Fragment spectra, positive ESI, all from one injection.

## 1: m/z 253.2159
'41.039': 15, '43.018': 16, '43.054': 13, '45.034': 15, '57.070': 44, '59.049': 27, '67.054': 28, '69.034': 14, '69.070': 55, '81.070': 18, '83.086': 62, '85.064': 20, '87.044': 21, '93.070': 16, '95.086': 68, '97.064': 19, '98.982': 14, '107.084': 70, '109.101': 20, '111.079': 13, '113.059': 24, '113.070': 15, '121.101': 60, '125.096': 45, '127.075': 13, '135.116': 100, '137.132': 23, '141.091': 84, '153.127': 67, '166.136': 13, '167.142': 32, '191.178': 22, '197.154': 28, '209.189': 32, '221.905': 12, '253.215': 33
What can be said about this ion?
Ion C16H29O2+, likely [M+H]+ of C16H28O2; structure open.
Peak formulas, by exact mass: 253.215 precursor | 209.189 C14H25O+ loss of C2H4O | 197.154 C12H21O2+ loss of C4H8 | 191.178 C14H23+ loss of C2H6O2 | 167.142 C11H19O+ loss of C5H10O | 153.127 C10H17O+ loss of C6H12O | 141.091 C8H13O2+ loss of C8H16 | 137.132 C10H17+ loss of C6H12O2 | 135.116 C10H15+ loss of C6H14O2 | 127.075 C7H11O2+ loss of C9H18 | 125.096 C8H13O+ loss of C8H16O | 121.101 C9H13+ loss of C7H16O2 | 113.059 C6H9O2+ loss of C10H20 | 111.079 C7H11O+ loss of C9H18O | 109.101 C8H13+ loss of C8H16O2 | 107.084 C8H11+ loss of C8H18O2 | 97.064 C6H9O+ loss of C10H20O | 95.086 C7H11+ loss of C9H18O2 | 93.070 C7H9+ loss of C9H20O2 | 87.044 C4H7O2+ loss of C12H22 | 85.064 C5H9O+ loss of C11H20O | 83.086 C6H11+ loss of C10H18O2 | 81.070 C6H9+ loss of C10H20O2 | 69.070 C5H9+ loss of C11H20O2 | 69.034 C4H5O+ loss of C12H24O | 67.054 C5H7+ loss of C11H22O2 | 59.049 C3H7O+ loss of C13H22O | 57.070 C4H9+ loss of C12H20O2 | 45.034 C2H5O+ | 43.054 C3H7+ | 43.018 C2H3O+ | 41.039 C3H5+

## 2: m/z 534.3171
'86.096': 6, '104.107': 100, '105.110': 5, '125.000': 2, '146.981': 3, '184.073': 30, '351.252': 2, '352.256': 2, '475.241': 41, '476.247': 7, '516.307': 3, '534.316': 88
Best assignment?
A weak lead: LPC 16:0;O, C24H50NO8P, [M+Na]+.
Peak formulas, by exact mass: 534.316 precursor | 475.241 C21H41NaO8P+ loss of C3H9N | 104.107 C5H14NO+ | 86.096 C5H12N+

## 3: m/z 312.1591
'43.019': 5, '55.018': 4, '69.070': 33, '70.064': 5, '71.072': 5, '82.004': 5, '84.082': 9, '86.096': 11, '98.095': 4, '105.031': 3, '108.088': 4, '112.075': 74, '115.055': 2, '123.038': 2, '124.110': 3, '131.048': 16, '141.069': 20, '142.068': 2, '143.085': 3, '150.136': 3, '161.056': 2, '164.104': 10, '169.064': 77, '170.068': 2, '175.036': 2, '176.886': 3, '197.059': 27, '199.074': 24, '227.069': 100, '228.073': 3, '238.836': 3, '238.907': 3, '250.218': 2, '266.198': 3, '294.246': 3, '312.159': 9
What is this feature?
Likely Piperettine, O=C(C=CC=CC=Cc1ccc2c(c1)OCO2)N1CCCCC1 (C19H21NO3, [M+H]+). Likely class: Benzodioxoles.
Possible structures for C19H21NO3 [M+H]+ (probability): Piperettine, O=C(C=CC=CC=Cc1ccc2c(c1)OCO2)N1CCCCC1 0.71 | other 0.29
Peak formulas, by exact mass: 312.159 precursor | 227.069 C14H11O3+ (piece *C(=O)C=CC=CC=Cc1ccc2c(c1)OCO2) | 199.074 C13H11O2+ (piece *C=CC=CC=Cc1ccc2c(c1)OCO2) | 197.059 C13H9O2+ loss of C6H13NO | 169.064 C12H9O+ loss of C7H13NO2 | 141.069 C11H9+ loss of C8H13NO3 | 131.048 C9H7O+ loss of C10H15NO2 | 112.075 C6H10NO+ (piece *C(=O)N1CCCCC1) | 86.096 C5H12N+ (piece *N1CCCCC1) | 70.064 C4H8N+ | 69.070 C5H9+ | 55.018 C3H3O+

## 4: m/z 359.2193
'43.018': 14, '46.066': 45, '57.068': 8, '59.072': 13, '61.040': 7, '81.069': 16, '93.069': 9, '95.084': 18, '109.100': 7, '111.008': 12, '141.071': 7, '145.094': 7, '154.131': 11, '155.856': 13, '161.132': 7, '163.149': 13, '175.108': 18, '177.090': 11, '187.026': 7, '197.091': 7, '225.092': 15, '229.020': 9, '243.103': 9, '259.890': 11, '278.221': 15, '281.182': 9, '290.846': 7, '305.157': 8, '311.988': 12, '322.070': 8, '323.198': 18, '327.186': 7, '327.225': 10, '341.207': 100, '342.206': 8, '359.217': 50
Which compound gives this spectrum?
Ion C20H32NaO4+, likely [M+Na]+ of C20H32O4; structure open.
Peak formulas, by exact mass: 359.217 precursor | 341.207 C20H30NaO3+ loss of H2O | 175.108 C10H16NaO+ loss of C10H16O3 | 161.132 C12H17+ loss of C8H15NaO4 | 111.008 C5H3O3+ | 109.100 C8H13+ | 93.069 C7H9+ | 81.069 C6H9+ | 43.018 C2H3O+

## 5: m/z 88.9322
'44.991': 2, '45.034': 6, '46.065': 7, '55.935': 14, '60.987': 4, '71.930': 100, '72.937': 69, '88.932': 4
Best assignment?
Reads as inorganic or metal-containing ion.

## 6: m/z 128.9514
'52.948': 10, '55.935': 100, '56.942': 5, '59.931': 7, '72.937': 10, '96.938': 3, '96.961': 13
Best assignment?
Reads as inorganic or metal-containing ion.

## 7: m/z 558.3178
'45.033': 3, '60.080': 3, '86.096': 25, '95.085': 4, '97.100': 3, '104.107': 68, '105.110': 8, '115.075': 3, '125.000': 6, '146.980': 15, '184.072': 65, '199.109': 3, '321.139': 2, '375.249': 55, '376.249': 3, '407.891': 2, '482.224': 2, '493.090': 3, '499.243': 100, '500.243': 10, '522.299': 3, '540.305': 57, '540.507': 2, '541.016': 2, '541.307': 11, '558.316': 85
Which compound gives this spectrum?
Neutral losses: H2O to 540.305, C3H9N to 499.243. Candidate ion formulas, none certain: C30H44N3O7+ (score 0.55, explains 78%). The first would be C30H43N3O7 as [M+H]+. Assuming C30H44N3O7+: fragments: 540.305 C30H42N3O6+, 499.243 C27H35N2O7+, 375.249 C18H35N2O6+, 184.072 C7H10N3O3+, 104.107 C5H14NO+, 86.096 C5H12N+.

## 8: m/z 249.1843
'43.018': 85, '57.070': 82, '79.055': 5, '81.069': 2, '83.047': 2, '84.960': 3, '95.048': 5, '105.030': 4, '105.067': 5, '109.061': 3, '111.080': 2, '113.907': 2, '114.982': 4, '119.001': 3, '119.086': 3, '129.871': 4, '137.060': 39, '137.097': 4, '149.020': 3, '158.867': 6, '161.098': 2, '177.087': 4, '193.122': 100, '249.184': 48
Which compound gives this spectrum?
Likely 3',5'-Bis(tert-butyl)-4'-hydroxyacetophenone, CC(=O)c1cc(C(C)(C)C)c(O)c(C(C)(C)C)c1 (C16H24O2, [M+H]+).
Possible structures for C16H24O2 [M+H]+ (probability): 3',5'-Bis(tert-butyl)-4'-hydroxyacetophenone, CC(=O)c1cc(C(C)(C)C)c(O)c(C(C)(C)C)c1 0.79 | 1-(2,3-ditert-butyl-4-hydroxyphenyl)ethanone, CC(=O)c1ccc(O)c(C(C)(C)C)c1C(C)(C)C 0.03 | other 0.18
Peak formulas, by exact mass: 249.184 precursor | 193.122 C12H17O2+ (piece *c1cc(C(C)=O)cc(C(C)(C)C)c1O) | 137.060 C8H9O2+ loss of C8H16 | 95.048 C6H7O+ loss of C10H18O | 79.055 C6H7+ loss of C10H18O2 | 57.070 C4H9+ (piece *C(C)(C)C) | 43.018 C2H3O+

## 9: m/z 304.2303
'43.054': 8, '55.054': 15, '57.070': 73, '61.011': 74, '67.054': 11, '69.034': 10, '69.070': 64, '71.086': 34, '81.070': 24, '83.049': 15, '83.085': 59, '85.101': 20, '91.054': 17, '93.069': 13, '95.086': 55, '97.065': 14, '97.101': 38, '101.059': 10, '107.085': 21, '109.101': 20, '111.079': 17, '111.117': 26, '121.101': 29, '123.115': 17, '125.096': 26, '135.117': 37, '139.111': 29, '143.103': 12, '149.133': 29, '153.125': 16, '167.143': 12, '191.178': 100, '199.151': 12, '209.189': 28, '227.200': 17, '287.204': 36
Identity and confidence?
Neutral losses: NH3 to 287.204. Small ions: 111.117 C8H15+, 97.101 C7H13+, 97.065 C6H9O+, 95.086 C7H11+, 91.054 C7H7+, 85.101 C6H13+, 83.085 C6H11+, 81.070 C6H9+, 71.086 C5H11+, 69.070 C5H9+, 69.034 C4H5O+, 67.054 C5H7+, 57.070 C4H9+, 55.054 C4H7+, 43.054 C3H7+. Possible markers: 91.054 (benzyl or tropylium).

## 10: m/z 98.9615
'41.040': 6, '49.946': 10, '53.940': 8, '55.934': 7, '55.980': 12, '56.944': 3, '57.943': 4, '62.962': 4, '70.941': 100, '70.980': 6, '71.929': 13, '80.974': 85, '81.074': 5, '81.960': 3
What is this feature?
Reads as inorganic or metal-containing ion.

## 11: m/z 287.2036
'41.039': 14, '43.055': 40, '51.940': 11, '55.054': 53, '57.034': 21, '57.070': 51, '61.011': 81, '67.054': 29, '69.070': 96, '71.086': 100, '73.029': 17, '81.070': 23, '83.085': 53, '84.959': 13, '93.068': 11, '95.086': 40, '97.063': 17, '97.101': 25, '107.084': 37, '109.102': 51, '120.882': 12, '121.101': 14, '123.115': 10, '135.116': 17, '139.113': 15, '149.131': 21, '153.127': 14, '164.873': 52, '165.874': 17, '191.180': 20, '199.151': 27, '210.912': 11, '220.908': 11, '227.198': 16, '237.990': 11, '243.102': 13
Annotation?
Small ions: 153.127 C10H17O+, 97.101 C7H13+, 95.086 C7H11+, 83.085 C6H11+, 81.070 C6H9+, 73.029 C3H5O2+, 69.070 C5H9+, 67.054 C5H7+, 57.070 C4H9+, 57.034 C3H5O+, 55.054 C4H7+, 41.039 C3H5+.

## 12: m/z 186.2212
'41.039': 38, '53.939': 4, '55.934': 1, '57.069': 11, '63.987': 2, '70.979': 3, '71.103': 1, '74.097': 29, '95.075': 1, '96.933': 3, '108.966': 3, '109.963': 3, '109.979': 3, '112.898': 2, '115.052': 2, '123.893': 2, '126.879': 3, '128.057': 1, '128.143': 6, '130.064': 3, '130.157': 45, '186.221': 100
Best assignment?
Tentative composition C12H28N+. This spectrum alone may not be enough to confirm it.
Peak formulas, by exact mass: 186.221 precursor | 128.143 C8H18N+ loss of C4H10 | 74.097 C4H12N+ loss of C8H16 | 57.069 C4H9+ loss of C8H19N | 41.039 C3H5+ loss of C9H23N

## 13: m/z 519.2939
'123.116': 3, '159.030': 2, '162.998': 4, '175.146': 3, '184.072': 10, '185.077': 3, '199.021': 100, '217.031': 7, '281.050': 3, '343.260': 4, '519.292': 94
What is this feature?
Likely Pregnanediol glucuronide, CC(O)C1CCC2C3CCC4CC(OC5OC(C(=O)O)C(O)C(O)C5O)CCC4(C)C3CCC12C or a close isomer (C27H44O8, [M+Na]+). Likely class: Steroids and steroid derivatives.
Possible structures for C27H44O8 [M+Na]+ (probability): Pregnanediol glucuronide, CC(O)C1CCC2C3CCC4CC(OC5OC(C(=O)O)C(O)C(O)C5O)CCC4(C)C3CCC12C 0.75 | other 0.25
Peak formulas, by exact mass: 519.292 precursor | 217.031 C6H10NaO7+ | 199.021 C6H8NaO6+ | 184.072 C9H12O4+•

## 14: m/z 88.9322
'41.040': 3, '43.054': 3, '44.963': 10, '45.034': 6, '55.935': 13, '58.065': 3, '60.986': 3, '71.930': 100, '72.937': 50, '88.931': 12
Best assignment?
Reads as inorganic or metal-containing ion.

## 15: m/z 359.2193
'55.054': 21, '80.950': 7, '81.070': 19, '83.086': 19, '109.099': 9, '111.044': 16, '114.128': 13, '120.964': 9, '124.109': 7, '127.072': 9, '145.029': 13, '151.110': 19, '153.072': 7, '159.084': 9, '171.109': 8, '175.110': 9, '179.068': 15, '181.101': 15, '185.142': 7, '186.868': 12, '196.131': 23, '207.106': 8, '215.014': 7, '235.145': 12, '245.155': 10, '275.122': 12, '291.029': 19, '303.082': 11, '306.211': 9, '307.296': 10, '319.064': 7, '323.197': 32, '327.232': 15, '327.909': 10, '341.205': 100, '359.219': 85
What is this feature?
Tentative composition C20H32NaO4+.

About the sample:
Sample origin: Homo sapiens
Acquired on: 6545 Q-TOF LC/MS
Data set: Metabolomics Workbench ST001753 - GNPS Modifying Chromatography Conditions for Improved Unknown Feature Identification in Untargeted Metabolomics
